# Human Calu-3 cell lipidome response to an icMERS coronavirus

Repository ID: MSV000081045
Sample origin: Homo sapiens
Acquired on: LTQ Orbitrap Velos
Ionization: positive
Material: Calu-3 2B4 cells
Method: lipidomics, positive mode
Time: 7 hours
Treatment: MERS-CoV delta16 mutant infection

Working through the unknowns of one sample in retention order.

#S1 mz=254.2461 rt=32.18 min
strong (>30%): 254.2469 [C16H32NO+ precursor]
medium (5-30%): 97.1005 [C7H13+] 114.0908 [C6H12NO+] 135.1164 [C10H15+] 219.2099 [C16H27+ (H2O + NH3 lost)] 237.2204 [C16H29O+ (NH3 lost)]
weak (<5%): 95.0849 [C7H11+] 100.0751 [C5H10NO+] 109.1006 [C8H13+] 111.0799 [C7H11O+] 111.1163 [C8H15+] 121.1006 [C9H13+] 123.1164 [C9H15+] 125.0956 [C8H13O+] 128.1065 [C7H14NO+] 137.1320 [C10H17+] 142.1222 [C8H16NO+] 149.1320 156.1378 [C9H18NO+ (C7H14 lost)] 163.1477 170.1534 [C10H20NO+ (C6H12 lost)] 184.1690 [C11H22NO+ (C5H10 lost)]
Assignment: Tentatively the lipid FA 16:1 amide (C16H31NO, [M+H]+).

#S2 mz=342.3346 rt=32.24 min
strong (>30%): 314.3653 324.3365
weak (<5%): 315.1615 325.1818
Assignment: Tentative composition C21H44NO2+. Much of the strong signal is not assigned to this ion.

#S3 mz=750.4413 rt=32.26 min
strong (>30%): 314.1187 532.3829 [C29H53N2NaO5+•]
medium (5-30%): 370.2051 533.3741 588.4076
weak (<5%): 184.1367 185.0158 241.1376 315.1948 371.2081 531.2907 731.9026 732.5939
Assignment: C44H61N3NaO6+; most likely C44H61N3O6 as [M+Na]+. No structure assigned. A better scan would help confirm this.
Structure candidates for C44H61N3O6 [M+Na]+, most likely first: CC(C)(C)c1cc(Cn2c(=O)n(Cc3cc(C(C)(C)C)c(O)c(C(C)(C)C)c3)c(=O)n(Cc3cc(C(C)(C)C)c(O)c(C(C)(C)C)c3)c2=O)ccc1O (0.17); something else (0.83)

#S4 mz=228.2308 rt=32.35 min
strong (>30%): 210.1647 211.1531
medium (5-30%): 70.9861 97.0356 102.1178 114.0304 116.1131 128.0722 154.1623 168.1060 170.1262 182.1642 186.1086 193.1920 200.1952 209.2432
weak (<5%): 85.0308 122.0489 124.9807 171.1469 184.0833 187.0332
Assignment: Tentative composition C14H30NO+. Much of the strong signal is not assigned to this ion.

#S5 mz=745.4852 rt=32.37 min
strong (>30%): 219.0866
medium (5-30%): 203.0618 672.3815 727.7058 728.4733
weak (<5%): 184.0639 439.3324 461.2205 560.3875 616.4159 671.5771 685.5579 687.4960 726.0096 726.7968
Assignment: Tentative composition C44H65N4O6+. Another ion of the same compound would help confirm this.

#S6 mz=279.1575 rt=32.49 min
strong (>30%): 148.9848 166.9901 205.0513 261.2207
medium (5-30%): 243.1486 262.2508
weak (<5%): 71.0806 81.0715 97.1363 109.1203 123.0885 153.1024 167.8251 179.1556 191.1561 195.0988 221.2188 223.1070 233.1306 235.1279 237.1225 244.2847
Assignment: Composition C16H23O4+; not identified further. A better scan would help confirm this. Much of the strong signal is not assigned to this ion.

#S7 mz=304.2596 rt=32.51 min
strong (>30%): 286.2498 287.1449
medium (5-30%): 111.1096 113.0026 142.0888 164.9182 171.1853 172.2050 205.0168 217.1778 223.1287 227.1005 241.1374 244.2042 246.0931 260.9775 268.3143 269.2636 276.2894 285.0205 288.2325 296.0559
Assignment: Tentative composition C18H35NNaO+. Another ion of the same compound would help confirm this. Much of the strong signal is not assigned to this ion.

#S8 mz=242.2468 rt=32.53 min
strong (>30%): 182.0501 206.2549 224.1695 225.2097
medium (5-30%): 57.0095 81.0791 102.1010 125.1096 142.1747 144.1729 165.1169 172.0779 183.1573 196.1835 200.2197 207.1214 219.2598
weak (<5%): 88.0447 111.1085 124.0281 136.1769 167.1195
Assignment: Tentative composition C15H32NO+. A better scan would help confirm this. Much of the strong signal is not assigned to this ion.

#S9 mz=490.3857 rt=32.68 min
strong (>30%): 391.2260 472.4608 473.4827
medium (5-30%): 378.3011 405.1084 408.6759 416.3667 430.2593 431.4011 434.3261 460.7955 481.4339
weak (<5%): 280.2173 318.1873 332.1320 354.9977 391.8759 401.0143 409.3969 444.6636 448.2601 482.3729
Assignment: Tentative composition C30H52NO4+. Much of the strong signal is not assigned to this ion.

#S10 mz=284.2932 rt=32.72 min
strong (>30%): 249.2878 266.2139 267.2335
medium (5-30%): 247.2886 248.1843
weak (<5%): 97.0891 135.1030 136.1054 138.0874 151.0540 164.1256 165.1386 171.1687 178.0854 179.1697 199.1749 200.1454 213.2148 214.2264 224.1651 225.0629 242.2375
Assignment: Tentative composition C18H38NO+. Much of the strong signal is not assigned to this ion.

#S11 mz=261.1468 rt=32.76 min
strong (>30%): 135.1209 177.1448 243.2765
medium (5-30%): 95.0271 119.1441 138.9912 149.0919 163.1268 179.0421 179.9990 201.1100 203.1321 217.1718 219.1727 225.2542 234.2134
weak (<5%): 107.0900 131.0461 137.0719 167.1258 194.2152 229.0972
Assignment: Tentative composition C16H21O3+. A better scan would help confirm this. Much of the strong signal is not assigned to this ion.

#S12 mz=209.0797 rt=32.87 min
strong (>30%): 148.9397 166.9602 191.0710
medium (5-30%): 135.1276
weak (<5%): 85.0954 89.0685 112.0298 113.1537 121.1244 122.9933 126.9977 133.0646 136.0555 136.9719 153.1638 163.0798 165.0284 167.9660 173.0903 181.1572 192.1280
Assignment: C11H13O4+; most likely C11H12O4 as [M+H]+. No structure assigned. Much of the strong signal is not assigned to this ion.

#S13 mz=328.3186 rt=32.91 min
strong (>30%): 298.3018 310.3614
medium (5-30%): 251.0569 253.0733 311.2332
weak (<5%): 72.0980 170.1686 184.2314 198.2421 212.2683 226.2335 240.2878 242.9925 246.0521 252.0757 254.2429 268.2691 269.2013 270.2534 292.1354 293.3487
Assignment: Tentative composition C20H42NO2+. Much of the strong signal is not assigned to this ion.

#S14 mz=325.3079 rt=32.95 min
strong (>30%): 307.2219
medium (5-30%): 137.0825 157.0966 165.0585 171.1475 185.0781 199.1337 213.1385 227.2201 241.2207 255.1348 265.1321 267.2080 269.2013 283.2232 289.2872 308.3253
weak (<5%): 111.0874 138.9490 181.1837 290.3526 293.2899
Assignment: Tentative composition C21H41O2+. A better scan would help confirm this. Much of the strong signal is not assigned to this ion.

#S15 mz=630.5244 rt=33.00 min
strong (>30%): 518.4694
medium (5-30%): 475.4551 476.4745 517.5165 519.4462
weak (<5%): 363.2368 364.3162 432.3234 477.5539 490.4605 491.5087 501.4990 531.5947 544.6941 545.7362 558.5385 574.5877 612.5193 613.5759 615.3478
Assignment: Likely inorganic or metal-containing ion. A better scan would help confirm this.

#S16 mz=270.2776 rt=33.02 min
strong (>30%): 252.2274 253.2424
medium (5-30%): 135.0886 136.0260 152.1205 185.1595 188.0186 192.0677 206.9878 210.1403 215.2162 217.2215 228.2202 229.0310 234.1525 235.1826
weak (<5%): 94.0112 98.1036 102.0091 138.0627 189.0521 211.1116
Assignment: Tentative composition C17H36NO+. A better scan would help confirm this. Much of the strong signal is not assigned to this ion.

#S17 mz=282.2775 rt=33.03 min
strong (>30%): 247.2414 [C18H31+ (H2O + NH3 lost)] 265.2520 [C18H33O+ (NH3 lost)] 282.2783 [C18H36NO+ precursor]
medium (5-30%): 95.0850 [C7H11+] 97.1007 [C7H13+] 100.0752 [C5H10NO+] 109.1008 [C8H13+] 111.1164 [C8H15+] 114.0910 [C6H12NO+] 121.1009 [C9H13+] 128.1067 [C7H14NO+] 135.1165 [C10H15+] 142.1224 [C8H16NO+] 149.1322 [C11H17+] 163.1479
weak (<5%): 111.0801 [C7H11O+] 123.1165 [C9H15+] 125.0957 [C8H13O+] 139.1115 [C9H15O+] 156.1380 [C9H18NO+] 177.1633 191.1790
Assignment: Tentatively the lipid FA 18:1 amide (C18H35NO, [M+H]+).

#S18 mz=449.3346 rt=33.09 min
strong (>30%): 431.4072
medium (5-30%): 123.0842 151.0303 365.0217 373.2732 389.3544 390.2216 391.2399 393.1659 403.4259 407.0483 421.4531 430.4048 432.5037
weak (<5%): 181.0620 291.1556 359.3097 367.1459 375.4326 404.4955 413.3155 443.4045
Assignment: Tentative composition C26H45N2O4+. A better scan would help confirm this. Much of the strong signal is not assigned to this ion.

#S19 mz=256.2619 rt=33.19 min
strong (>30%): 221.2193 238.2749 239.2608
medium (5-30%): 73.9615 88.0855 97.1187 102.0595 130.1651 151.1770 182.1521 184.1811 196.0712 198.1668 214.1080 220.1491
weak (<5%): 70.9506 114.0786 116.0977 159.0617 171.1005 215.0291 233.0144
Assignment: Tentative composition C16H34NO+. Much of the strong signal is not assigned to this ion.

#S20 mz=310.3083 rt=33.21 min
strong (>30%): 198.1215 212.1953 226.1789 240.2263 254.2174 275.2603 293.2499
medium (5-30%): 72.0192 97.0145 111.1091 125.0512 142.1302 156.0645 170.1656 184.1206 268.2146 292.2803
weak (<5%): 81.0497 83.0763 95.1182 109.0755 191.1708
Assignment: Tentative composition C20H40NO+. Much of the strong signal is not assigned to this ion.

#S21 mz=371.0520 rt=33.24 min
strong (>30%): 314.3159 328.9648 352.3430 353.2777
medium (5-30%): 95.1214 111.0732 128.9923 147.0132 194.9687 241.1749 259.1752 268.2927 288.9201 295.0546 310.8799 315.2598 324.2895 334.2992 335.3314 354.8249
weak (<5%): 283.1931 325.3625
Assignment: Likely metal adduct ion. A better scan would help confirm this.

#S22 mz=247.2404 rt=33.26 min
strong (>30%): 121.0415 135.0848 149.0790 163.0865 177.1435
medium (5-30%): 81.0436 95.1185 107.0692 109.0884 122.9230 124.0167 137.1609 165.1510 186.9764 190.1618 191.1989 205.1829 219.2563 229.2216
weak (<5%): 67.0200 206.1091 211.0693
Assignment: Composition C18H31+; not identified further. A better scan would help confirm this. Much of the strong signal is not assigned to this ion.
